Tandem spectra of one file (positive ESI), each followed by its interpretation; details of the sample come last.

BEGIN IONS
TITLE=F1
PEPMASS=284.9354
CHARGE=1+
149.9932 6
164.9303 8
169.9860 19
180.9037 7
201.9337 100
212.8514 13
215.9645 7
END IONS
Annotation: Likely inorganic or metal-containing ion. Confidence 0.65. RT = 13 s

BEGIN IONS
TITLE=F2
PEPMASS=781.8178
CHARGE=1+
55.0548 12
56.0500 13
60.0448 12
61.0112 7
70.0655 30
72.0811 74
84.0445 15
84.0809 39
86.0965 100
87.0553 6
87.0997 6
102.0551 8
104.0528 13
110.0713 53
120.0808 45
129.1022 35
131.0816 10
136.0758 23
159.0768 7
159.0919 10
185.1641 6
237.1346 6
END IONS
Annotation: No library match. Formula: undetermined. By mass alone: 159.0919 C10H11N2+, 159.0768 C6H11N2O3+, 136.0758 C8H10NO+, 131.0816 C5H11N2O2+, 129.1022 C6H13N2O+, 120.0808 C8H10N+, 110.0713 C5H8N3+, 102.0551 C4H8NO2+, 87.0553 C3H7N2O+, 86.0965 C5H12N+, 84.0809 C5H10N+, 84.0445 C4H6NO+, 72.0811 C4H10N+, 70.0655 C4H8N+, 60.0448 C2H6NO+, 56.0500 C3H6N+, 55.0548 C4H7+. Often a marker: 136.0758 (tyrosine immonium), 120.0808 (phenylalanine immonium), 110.0713 (histidine immonium); isomers are possible. RT = 277 s

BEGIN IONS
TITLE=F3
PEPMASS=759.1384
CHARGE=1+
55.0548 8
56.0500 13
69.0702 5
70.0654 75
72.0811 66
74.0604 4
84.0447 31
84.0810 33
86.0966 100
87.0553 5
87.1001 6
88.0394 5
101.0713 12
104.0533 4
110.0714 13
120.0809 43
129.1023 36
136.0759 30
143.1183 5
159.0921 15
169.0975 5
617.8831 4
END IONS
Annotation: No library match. Formula: undetermined. By mass alone: 159.0921 C10H11N2+, 136.0759 C8H10NO+, 129.1023 C6H13N2O+, 120.0809 C8H10N+, 110.0714 C5H8N3+, 101.0713 C4H9N2O+, 87.0553 C3H7N2O+, 86.0966 C5H12N+, 84.0810 C5H10N+, 84.0447 C4H6NO+, 72.0811 C4H10N+, 70.0654 C4H8N+, 56.0500 C3H6N+, 55.0548 C4H7+. Often a marker: 136.0759 (tyrosine immonium), 120.0809 (phenylalanine immonium), 86.0966 (leucine or isoleucine immonium); isomers are possible. RT = 279 s

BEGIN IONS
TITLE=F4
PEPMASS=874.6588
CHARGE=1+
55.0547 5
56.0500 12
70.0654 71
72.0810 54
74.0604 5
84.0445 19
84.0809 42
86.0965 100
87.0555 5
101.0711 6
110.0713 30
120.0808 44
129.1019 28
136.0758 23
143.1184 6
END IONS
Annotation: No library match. Formula: undetermined. By mass alone: 143.1184 C7H15N2O+, 136.0758 C8H10NO+, 129.1019 C6H13N2O+, 120.0808 C8H10N+, 110.0713 C5H8N3+, 101.0711 C4H9N2O+, 87.0555 C3H7N2O+, 86.0965 C5H12N+, 84.0809 C5H10N+, 84.0445 C4H6NO+, 74.0604 C3H8NO+, 72.0810 C4H10N+, 70.0654 C4H8N+, 56.0500 C3H6N+, 55.0547 C4H7+. Often a marker: 136.0758 (tyrosine immonium), 120.0808 (phenylalanine immonium), 110.0713 (histidine immonium); isomers are possible. RT = 276 s

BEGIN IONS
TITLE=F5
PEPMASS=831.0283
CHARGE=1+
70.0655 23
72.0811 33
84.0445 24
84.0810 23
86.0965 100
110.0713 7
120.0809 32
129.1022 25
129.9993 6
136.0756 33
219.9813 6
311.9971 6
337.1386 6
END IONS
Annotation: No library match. Formula: undetermined. By mass alone: 136.0756 C8H10NO+, 129.1022 C6H13N2O+, 120.0809 C8H10N+, 110.0713 C5H8N3+, 86.0965 C5H12N+, 84.0810 C5H10N+, 84.0445 C4H6NO+, 72.0811 C4H10N+, 70.0655 C4H8N+. Often a marker: 136.0756 (tyrosine immonium), 120.0809 (phenylalanine immonium), 86.0965 (leucine or isoleucine immonium); isomers are possible. RT = 307 s

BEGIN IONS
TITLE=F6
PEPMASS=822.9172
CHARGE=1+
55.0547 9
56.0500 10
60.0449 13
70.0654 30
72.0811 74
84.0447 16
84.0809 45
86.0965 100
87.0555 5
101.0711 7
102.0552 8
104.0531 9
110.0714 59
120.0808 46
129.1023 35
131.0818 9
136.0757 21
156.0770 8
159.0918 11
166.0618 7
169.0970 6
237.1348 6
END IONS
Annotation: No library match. Formula: undetermined. By mass alone: 169.0970 C8H13N2O2+, 159.0918 C10H11N2+, 156.0770 C6H10N3O2+, 136.0757 C8H10NO+, 131.0818 C5H11N2O2+, 129.1023 C6H13N2O+, 120.0808 C8H10N+, 110.0714 C5H8N3+, 102.0552 C4H8NO2+, 101.0711 C4H9N2O+, 86.0965 C5H12N+, 84.0809 C5H10N+, 84.0447 C4H6NO+, 72.0811 C4H10N+, 70.0654 C4H8N+, 60.0449 C2H6NO+, 56.0500 C3H6N+, 55.0547 C4H7+. Often a marker: 136.0757 (tyrosine immonium), 120.0808 (phenylalanine immonium), 110.0714 (histidine immonium); isomers are possible. RT = 278 s
